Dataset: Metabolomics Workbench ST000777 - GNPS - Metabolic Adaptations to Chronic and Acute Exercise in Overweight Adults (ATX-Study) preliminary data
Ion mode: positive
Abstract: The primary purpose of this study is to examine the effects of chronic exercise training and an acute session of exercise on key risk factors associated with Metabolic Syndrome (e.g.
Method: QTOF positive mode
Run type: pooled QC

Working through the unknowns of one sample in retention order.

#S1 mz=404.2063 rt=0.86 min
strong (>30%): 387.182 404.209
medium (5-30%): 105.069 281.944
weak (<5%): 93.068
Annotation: Tentative composition C22H30NO6+. (p = 0.55).
Chance of each structure for C22H26O6 [M+NH4]+: Schisanhenol B, COc1cc2c(c(O)c1OC)-c1c(cc3c(c1OC)OCO3)CC(C)C(C)C2 0.22 | (+)Gomisin-M2, COc1cc2c(c(OC)c1OC)-c1c(cc3c(c1O)OCO3)CC(C)C(C)C2 0.05 | something else 0.73
Peaks: m/z 387.182 C22H27O6+ (NH3 lost) | m/z 404.209 C22H30NO6+ precursor

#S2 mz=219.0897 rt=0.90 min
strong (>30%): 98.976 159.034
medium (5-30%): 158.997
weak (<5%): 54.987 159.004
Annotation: Likely metal adduct ion. (p = 0.71)

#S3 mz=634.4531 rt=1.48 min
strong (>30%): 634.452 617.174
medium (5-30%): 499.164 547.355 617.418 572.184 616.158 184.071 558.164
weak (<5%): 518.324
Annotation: Composition C33H64NO10+; not identified further. This scan alone may not settle the call.

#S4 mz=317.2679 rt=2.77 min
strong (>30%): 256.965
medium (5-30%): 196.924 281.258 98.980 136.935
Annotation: Tentative composition C18H37O4+. Much of the strong signal is not assigned to this ion.

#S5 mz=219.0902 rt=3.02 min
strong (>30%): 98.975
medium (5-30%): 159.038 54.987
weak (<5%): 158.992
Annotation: Likely metal adduct ion. (p = 0.71)

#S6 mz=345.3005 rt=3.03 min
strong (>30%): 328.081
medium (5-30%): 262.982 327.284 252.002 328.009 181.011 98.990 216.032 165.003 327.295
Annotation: Tentative composition C20H41O4+. This scan alone may not settle the call. Much of the strong signal is not assigned to this ion.

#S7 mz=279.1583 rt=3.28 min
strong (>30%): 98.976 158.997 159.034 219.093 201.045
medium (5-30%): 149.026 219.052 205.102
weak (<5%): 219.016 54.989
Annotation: Probably not a sample metabolite as such: calcium adduct ion, CaC10H27N2O4+. (p = 0.73)

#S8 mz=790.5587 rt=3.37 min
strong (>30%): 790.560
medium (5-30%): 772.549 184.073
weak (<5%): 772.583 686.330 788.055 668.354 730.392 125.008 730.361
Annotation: Tentative composition C42H81NO10P+. (p = 0.56).
Peaks: m/z 184.073 C9H12O4+• | m/z 772.549 C42H79NO9P+ (H2O lost) | m/z 790.560 C42H81NO10P+ precursor

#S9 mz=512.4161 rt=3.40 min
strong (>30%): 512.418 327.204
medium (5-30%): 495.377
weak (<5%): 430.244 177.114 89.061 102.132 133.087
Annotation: Tentative composition C26H58NO8+. This spectrum alone may not be enough to confirm it. (p = 0.55).
Chance of each structure for C26H54O8 [M+NH4]+: Dodecylheptaglycol, CCCCCCCCCCCCOCCOCCOCCOCCOCCOCCOCCO 0.33 | something else 0.67
Peaks: m/z 89.061 C4H9O2+ | m/z 177.114 C8H17O4+ | m/z 327.204 C14H31O8+ | m/z 512.418 C26H58NO8+ precursor

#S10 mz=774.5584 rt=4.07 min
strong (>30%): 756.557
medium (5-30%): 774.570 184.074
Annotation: Probably PC 34:2;O, C42H80NO9P, as [M+H]+. (p = 0.80).
Peaks: m/z 184.074 C5H15NO4P+ | m/z 756.557 C42H79NO8P+ (H2O lost) | m/z 774.570 C42H81NO9P+ precursor

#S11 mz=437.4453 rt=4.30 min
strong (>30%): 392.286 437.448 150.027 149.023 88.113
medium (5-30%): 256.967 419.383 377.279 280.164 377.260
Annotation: Tentative composition C28H57N2O+. This scan alone may not settle the call.

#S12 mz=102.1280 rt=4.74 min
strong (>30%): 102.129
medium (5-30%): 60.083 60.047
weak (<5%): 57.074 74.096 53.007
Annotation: Tentative composition C6H16N+.

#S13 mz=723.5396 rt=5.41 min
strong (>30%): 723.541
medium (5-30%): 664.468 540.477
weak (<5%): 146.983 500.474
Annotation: A weak lead: SM 34:2;O2, C39H77N2O6P, [M+Na]+. (p = 0.55).
Peaks: m/z 664.468 C36H68NNaO6P+ (C3H9N lost) | m/z 723.541 C39H77N2NaO6P+ precursor

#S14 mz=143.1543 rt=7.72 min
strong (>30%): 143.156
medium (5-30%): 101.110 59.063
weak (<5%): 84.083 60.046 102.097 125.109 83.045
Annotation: Tentative composition C8H19N2+. Another ion of the same compound would help confirm this.

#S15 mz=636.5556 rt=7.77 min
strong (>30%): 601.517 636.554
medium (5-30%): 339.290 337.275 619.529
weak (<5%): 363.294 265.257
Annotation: Tentative composition C39H74NO5+. Another ion of the same compound would help confirm this.

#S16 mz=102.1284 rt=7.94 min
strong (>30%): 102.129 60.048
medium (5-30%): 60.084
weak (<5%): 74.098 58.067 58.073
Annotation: Tentative composition C6H16N+.

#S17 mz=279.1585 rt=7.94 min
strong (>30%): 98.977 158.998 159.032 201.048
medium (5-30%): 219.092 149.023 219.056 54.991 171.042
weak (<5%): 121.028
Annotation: Probably not a sample metabolite as such: calcium adduct ion, CaC10H27N2O4+. (p = 0.73)

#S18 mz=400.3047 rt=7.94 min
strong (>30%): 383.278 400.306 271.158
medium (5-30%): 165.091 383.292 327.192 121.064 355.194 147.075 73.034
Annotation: Composition C22H42NO5+; not identified further. This scan alone may not settle the call.

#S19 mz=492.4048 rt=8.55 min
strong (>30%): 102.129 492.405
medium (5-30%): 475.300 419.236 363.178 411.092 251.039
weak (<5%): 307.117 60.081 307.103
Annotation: Low-mass fragments fit 102.129 C6H16N+. Candidate ion formulas, none certain: C30H54NO4+ (42% of fragment height). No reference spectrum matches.

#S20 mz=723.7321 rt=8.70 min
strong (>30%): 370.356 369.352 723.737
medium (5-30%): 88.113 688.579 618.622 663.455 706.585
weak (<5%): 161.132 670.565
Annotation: Candidate ion formulas, none certain: C46H95N2O3+ (64% of fragment height). If right, neutral C46H94N2O3, [M+H]+. If C46H95N2O3+: assigned ions: 369.352 C27H45+, 161.132 C12H17+, 88.113 C5H14N+. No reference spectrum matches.

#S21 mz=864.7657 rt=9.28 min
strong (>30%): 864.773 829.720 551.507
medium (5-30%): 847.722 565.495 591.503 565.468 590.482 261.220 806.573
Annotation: Tentative composition C53H102NO7+. This scan alone may not settle the call.

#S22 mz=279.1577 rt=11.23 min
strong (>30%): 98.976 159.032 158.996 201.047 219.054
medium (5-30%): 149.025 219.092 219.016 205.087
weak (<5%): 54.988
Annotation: Probably not a sample metabolite as such: calcium adduct ion, CaC10H27N2O4+. (p = 0.73)

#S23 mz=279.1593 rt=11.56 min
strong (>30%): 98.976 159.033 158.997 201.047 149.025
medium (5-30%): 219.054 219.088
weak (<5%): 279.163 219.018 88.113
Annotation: Probably not a sample metabolite as such: calcium adduct ion, CaC10H27N2O4+. (p = 0.73)

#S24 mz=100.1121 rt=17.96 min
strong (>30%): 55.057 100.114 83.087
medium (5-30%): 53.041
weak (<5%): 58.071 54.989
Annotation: Composition C6H14N+; not identified further. This scan alone may not settle the call.

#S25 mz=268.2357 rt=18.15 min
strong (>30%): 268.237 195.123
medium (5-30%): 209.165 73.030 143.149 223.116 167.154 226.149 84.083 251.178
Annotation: Neutral losses: C3H9N to 209.165. Formula: undetermined. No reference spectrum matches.

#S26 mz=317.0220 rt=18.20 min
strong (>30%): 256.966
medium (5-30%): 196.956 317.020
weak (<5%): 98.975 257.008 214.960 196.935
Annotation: Likely inorganic or metal-containing ion. (p = 0.80)
